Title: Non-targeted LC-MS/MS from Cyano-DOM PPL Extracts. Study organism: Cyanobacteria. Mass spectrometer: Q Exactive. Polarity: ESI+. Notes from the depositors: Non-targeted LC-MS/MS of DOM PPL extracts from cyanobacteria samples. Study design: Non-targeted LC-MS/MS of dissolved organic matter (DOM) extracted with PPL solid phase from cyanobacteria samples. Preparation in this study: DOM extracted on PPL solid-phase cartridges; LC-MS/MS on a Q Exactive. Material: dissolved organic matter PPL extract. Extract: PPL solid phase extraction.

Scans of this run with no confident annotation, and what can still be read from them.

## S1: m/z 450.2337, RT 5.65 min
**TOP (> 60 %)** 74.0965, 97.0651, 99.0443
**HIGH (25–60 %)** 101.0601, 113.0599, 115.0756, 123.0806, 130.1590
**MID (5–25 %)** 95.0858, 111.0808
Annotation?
Ion formula probably C20H36NO10+.
Annotated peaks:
95.0858 = C7H11+
97.0651 = C6H9O+
99.0443 = C5H7O2+
101.0601 = C5H9O2+
111.0808 = C7H11O+
113.0599 = C6H9O2+
115.0756 = C6H11O2+
123.0806 = C8H11O+

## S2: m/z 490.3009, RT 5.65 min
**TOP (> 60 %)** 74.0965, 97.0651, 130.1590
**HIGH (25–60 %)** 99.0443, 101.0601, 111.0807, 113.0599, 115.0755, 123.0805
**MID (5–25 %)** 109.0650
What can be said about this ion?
Ion formula probably C24H44NO9+.
Annotated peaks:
97.0651 = C6H9O+
99.0443 = C5H7O2+
101.0601 = C5H9O2+
109.0650 = C7H9O+
111.0807 = C7H11O+
113.0599 = C6H9O2+
115.0755 = C6H11O2+
123.0805 = C8H11O+

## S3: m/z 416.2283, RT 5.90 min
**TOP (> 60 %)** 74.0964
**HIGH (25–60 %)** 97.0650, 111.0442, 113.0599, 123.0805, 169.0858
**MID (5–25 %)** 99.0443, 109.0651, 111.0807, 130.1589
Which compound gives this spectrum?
Ion formula probably C20H34NO8+. The call may need more than this one scan.
Annotated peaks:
97.0650 = C6H9O+
99.0443 = C5H7O2+
109.0651 = C7H9O+
111.0442 = C6H7O2+
111.0807 = C7H11O+
113.0599 = C6H9O2+
123.0805 = C8H11O+
169.0858 = C9H13O3+

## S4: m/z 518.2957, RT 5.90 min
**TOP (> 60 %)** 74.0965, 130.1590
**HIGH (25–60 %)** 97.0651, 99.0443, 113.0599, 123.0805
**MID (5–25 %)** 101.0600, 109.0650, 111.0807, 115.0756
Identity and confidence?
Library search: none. Formula candidates: C25H44NO10+ (score 0.36, explains 100%). By mass alone: 130.1590 C8H20N+, 97.0651 C6H9O+, 74.0965 C4H12N+.

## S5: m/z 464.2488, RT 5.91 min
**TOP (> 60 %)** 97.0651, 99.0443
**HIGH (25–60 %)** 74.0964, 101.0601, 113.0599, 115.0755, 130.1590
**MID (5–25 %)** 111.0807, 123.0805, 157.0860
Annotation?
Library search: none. Formula candidates: C21H38NO10+ (score 0.46, explains 100%). By mass alone: 130.1590 C8H20N+, 101.0601 C5H9O2+, 74.0964 C4H12N+.

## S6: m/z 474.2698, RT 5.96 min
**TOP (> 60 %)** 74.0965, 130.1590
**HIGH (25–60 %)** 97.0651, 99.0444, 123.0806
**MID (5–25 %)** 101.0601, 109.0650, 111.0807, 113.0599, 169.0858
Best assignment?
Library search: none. Formula candidates: C23H40NO9+ (score 0.45, explains 100%). By mass alone: 130.1590 C8H20N+, 101.0601 C5H9O2+, 74.0965 C4H12N+.

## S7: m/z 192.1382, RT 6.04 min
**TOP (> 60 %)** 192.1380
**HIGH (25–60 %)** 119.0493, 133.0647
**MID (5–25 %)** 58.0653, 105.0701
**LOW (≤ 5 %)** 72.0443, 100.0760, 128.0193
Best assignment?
Likely DEET, CCN(CC)C(=O)c1cccc(C)c1 (C12H17NO, [M+H]+). Likely class: Benzene and substituted derivatives.
Annotated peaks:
58.0653 = C3H8N+ (C9H10O lost)
100.0760 = C5H10NO+ (C7H8 lost)
105.0701 = C8H9+ (C4H9NO lost)
119.0493 = C8H7O+ (C4H11N lost)
133.0647 = C9H9O+ (C3H9N lost)
192.1380 = precursor
Structure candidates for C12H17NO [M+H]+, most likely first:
DEET, CCN(CC)C(=O)c1cccc(C)c1, p=0.84
N,N-diethyl-4-methylbenzamide, CCN(CC)C(=O)c1ccc(C)cc1, p=0.03
other, p=0.13

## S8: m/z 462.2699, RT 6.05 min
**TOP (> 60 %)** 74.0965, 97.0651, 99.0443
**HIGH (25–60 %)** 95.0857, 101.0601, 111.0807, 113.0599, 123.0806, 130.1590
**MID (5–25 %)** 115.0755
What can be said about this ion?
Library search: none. Formula candidates: C22H40NO9+ (score 0.46, explains 100%); C26H40NO4S+ (score 0.11, explains 100%). By mass alone: 130.1590 C8H20N+, 101.0601 C5H9O2+, 97.0651 C6H9O+, 95.0857 C7H11+, 74.0965 C4H12N+.
